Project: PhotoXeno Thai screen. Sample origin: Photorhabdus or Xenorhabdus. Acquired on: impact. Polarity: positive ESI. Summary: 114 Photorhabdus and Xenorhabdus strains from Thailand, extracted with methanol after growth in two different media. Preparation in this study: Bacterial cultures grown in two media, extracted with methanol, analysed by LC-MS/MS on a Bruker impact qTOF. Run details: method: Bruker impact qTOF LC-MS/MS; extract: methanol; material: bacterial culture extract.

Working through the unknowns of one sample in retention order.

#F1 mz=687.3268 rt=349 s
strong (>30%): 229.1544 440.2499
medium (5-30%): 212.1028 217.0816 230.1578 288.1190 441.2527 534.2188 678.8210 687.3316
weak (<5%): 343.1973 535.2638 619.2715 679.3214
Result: Unassigned.

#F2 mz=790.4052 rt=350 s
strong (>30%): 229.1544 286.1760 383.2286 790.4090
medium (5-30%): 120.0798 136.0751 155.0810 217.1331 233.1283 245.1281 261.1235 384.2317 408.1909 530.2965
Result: Likely CCC(C)C(NC(=O)C1CCCN1C(=O)CNC(=O)C1CCCN1C(=O)C(Cc1ccccc1)NC(=O)C1CCCN1C(=O)C(N)Cc1ccc(O)cc1)C(=O)O or a close isomer (C41H55N7O9, [M+H]+).
Candidates for C41H55N7O9 [M+H]+, with the chance of each: CCC(C)C(NC(=O)C1CCCN1C(=O)CNC(=O)C1CCCN1C(=O)C(Cc1ccccc1)NC(=O)C1CCCN1C(=O)C(N)Cc1ccc(O)cc1)C(=O)O: 0.73 | something else: 0.27
Peak formulas, by exact mass: m/z 136.0751 C8H10NO+ | m/z 155.0810 C7H11N2O2+ | m/z 217.1331 C13H17N2O+ | m/z 233.1283 C13H17N2O2+ | m/z 790.4090 precursor

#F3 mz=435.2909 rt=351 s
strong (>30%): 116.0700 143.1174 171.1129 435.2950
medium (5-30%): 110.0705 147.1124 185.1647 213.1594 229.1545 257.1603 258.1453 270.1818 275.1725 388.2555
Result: Fragments with one fitting formula: 116.0700 C5H10NO2+.

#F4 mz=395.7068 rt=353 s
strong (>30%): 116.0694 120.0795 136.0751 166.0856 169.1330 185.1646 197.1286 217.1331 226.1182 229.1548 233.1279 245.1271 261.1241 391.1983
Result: Fragments with one fitting formula: 116.0694 C5H10NO2+.

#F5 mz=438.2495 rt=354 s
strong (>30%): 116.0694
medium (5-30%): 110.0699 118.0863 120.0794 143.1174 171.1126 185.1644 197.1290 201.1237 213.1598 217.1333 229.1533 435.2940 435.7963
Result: Fragments with one fitting formula: 118.0863 C5H12NO2+, 116.0694 C5H10NO2+.

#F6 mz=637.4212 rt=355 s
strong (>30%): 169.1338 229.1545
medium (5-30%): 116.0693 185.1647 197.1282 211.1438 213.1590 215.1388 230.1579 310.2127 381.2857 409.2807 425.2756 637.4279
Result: Ion C32H57N6O7+, likely [M+H]+ of C32H56N6O7; structure open.
Peak formulas, by exact mass: m/z 116.0693 C5H10NO2+ | m/z 169.1338 C9H17N2O+ | m/z 185.1647 C10H21N2O+ | m/z 197.1282 C10H17N2O2+ | m/z 211.1438 C11H19N2O2+ | m/z 213.1590 C11H21N2O2+ | m/z 409.2807 C21H37N4O4+ | m/z 425.2756 C21H37N4O5+ | m/z 637.4279 precursor

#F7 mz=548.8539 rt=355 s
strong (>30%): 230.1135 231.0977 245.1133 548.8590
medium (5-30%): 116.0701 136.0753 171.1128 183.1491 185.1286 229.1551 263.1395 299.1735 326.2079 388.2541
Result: Fragments with one fitting formula: 116.0701 C5H10NO2+.

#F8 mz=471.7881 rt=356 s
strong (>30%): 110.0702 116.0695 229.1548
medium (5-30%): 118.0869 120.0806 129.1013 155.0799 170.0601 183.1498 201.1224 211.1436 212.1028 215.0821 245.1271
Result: Fragments with one fitting formula: 118.0869 C5H12NO2+, 116.0695 C5H10NO2+.
